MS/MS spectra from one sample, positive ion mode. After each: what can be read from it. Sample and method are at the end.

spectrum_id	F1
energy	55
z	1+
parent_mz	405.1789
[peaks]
53.981; 5
58.066; 6 "C3H8N+"
60.934; 7
60.980; 6
61.011; 6
70.066; 5 "C4H8N+"
81.071; 11 "C6H9+"
84.081; 9 "C5H10N+"
106.147; 6
116.002; 5
123.047; 8
129.018; 7 "C5H5O4+"
178.078; 66 "C14H10+•"
179.086; 100 "C14H11+"
180.089; 17
208.021; 5
211.076; 10 "C14H11O2+"
229.086; 8
243.282; 5
322.291; 6
349.072; 5
Assignment: C22H26N2NaO4+; most likely C22H26N2O4 as [M+Na]+. No structure assigned. Likely class: Fluorenes. Another ion of the same compound would help confirm this. Confidence 0.85. Retention 7.4 min.

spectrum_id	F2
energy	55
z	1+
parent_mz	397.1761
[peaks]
70.066; 36 "C4H8N+"
84.081; 6 "C5H10N+"
112.076; 23 "C6H10NO+"
116.071; 2
118.008; 7
136.019; 4
148.019; 4
178.078; 51 "C14H10+•"
179.086; 100 "C14H11+"
180.089; 7
304.881; 3
Assignment: Tentatively CC(=O)NCCCC(NC(=O)OCC1c2ccccc2-c2ccccc21)C(=O)O or a related isomer (C22H24N2O5, [M+H]+). Confidence 0.51. Retention 7.4 min.
Possible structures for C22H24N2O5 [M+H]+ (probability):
- CC(=O)NCCCC(NC(=O)OCC1c2ccccc2-c2ccccc21)C(=O)O (14%)
- CC(=O)NC(CCCNC(=O)OCC1c2ccccc2-c2ccccc21)C(=O)O (in silico) (5%)
- none of these (81%)

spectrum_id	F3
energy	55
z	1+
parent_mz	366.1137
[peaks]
56.050; 2
56.966; 5
70.066; 2
81.070; 7 "C6H9+"
84.082; 15 "C5H10N+"
99.045; 2
100.076; 7 "C5H10NO+"
110.072; 3
123.117; 4 "C9H15+"
126.092; 4 "C7H12NO+"
145.050; 5
145.097; 3
178.078; 81 "C14H10+•"
179.086; 100 "C14H11+"
180.089; 16
202.107; 3
241.054; 19 "C12H12NNaOS+•"
253.054; 8
255.033; 8
259.064; 6
271.028; 2
271.064; 6
273.044; 20 "C12H12NNaO3S+•"
291.054; 5
Assignment: C19H21NNaO3S+; most likely C19H21NO3S as [M+Na]+. No structure assigned. Another ion of the same compound would help confirm this. Confidence 0.90. Retention 7.4 min.

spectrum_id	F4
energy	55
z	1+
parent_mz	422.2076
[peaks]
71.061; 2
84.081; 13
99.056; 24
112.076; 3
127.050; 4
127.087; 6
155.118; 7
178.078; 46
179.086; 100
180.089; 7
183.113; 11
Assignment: Fragments with one fitting formula: 127.087 C6H11N2O+, 99.056 C4H7N2O+, 84.081 C5H10N+. Retention 7.4 min.

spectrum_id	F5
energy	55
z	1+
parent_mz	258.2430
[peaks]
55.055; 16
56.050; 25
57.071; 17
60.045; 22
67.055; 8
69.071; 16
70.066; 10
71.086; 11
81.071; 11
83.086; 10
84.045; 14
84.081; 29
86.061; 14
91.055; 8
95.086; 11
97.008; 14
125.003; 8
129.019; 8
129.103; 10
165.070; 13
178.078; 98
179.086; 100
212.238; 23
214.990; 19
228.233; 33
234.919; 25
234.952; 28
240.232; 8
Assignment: Tentative composition C15H32NO2+. Some main peaks are unassigned, so the spectrum may be mixed. Retention 7.4 min.

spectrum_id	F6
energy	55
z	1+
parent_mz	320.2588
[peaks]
55.055; 5 "C4H7+"
56.050; 12 "C3H6N+"
58.066; 3
60.045; 9 "C2H6NO+"
67.055; 6 "C5H7+"
69.071; 3
70.066; 8 "C4H8N+"
73.029; 4 "C3H5O2+"
79.055; 6 "C6H7+"
81.071; 16 "C6H9+"
84.082; 8 "C5H10N+"
86.061; 6 "C4H8NO+"
91.055; 100 "C7H7+"
95.086; 6 "C7H11+"
102.092; 7 "C5H12NO+"
105.070; 10 "C8H9+"
117.070; 9 "C9H9+"
122.135; 3
123.117; 3
131.086; 10 "C10H11+"
142.012; 3
145.050; 8
178.078; 16
179.087; 20
180.089; 12
206.803; 3
274.253; 5
290.248; 6
Assignment: C20H34NO2+; most likely C20H33NO2 as [M+H]+. No structure assigned. Confidence 0.82. Retention 7.4 min.

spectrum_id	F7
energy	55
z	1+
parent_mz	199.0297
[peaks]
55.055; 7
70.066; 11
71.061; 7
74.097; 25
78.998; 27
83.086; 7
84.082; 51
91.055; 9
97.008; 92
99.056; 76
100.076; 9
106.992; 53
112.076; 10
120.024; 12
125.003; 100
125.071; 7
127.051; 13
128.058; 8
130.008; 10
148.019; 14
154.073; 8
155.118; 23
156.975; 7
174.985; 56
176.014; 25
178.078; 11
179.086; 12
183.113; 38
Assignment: Fragments with one fitting formula: 99.056 C4H7N2O+. Retention 7.3 min.

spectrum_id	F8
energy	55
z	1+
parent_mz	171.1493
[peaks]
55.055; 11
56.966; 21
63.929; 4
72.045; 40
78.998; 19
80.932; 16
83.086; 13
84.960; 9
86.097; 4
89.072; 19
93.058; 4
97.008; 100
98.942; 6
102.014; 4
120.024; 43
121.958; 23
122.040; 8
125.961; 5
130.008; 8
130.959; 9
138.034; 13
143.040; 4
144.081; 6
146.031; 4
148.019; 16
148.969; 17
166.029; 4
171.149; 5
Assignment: Tentative composition C9H19N2O+. Some main peaks are unassigned, so the spectrum may be mixed. Retention 7.4 min.

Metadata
Source: Bacteroides fragilis
Mass spectrometer: Thermo Q-Exactive HF
Strain: ATCC 25285
Time: 24 h
Material: microbial cells
Method: Fmoc-derivatization-LC-HRMS
Treatment: 13C-labelled inulin tracer
Sample: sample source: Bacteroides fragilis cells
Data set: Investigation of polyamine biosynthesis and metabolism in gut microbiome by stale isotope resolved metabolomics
